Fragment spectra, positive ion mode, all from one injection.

{"title": "F1", "precursor": 694.6596, "mz": [264.2673,292.3013,395.3138,423.3464,575.5013,579.5266,646.6440,658.6468,659.5856,676.6588], "rel": [135,129,235,248,229,302,98,293,97,999], "annotation": ["C18H34N+","C20H38N+","","","","","","C44H84NO2+","","C44H86NO3+"]}
Assignment: C44H88NO4+; most likely C44H87NO4 as [M+H]+. No structure assigned. Elutes at 8.7 min.

{"title": "F2", "precursor": 706.5938, "mz": [184.0728,245.2249,263.2355,407.3144,409.3297,573.4828,601.5126,689.5644,704.3068,706.5932], "rel": [46,10,14,386,326,17,411,68,11,999], "annotation": ["","","","C25H43O4+","C25H45O4+","","","","","C43H80NO6+ precursor"]}
Assignment: Composition C43H80NO6+; not identified further. Elutes at 8.7 min.

{"title": "F3", "precursor": 968.8066, "mz": [282.2771,310.3078,327.0782,465.3550,481.3599,589.5504,700.5201,774.6028,774.6406,884.6962], "rel": [999,309,152,147,151,618,223,285,151,252], "annotation": ["C18H36NO+","","","","","","","C43H85NO8P+","C44H89NO7P+",""]}
Assignment: Ion formula probably C57H111NO8P+. Elutes at 8.9 min.
Chance of each structure for C57H110NO8P [M+H]+: CCCCCCCCC=CCCCCCCCC(=O)OC(COC=CCCCCCCCCCCCCCCCC)COP(=O)(O)OCCNC(=O)CCCCCCCCCCCCCCC (47%) | not listed (53%)

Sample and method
Source: Mus musculus
Study design: Male mice of three strains (BKS, BL6, BTBR) with wild-type or db/+ or ob/+ genotypes were fed a control diet or a 54% lard high-fat diet for about 32 weeks. Lipidomics of sciatic nerve was used to find lipid changes linked to diet-induced peripheral neuropathy.
Sample: genotype: wild type; method: QTOF positive mode; time: 36 weeks of age; strain: BKS (C57BLKS/J); treatment: control diet; material: sciatic nerve
Project: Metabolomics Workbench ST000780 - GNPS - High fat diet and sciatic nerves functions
Tags: Metabolomics Workbench, ST000780, MS analysis
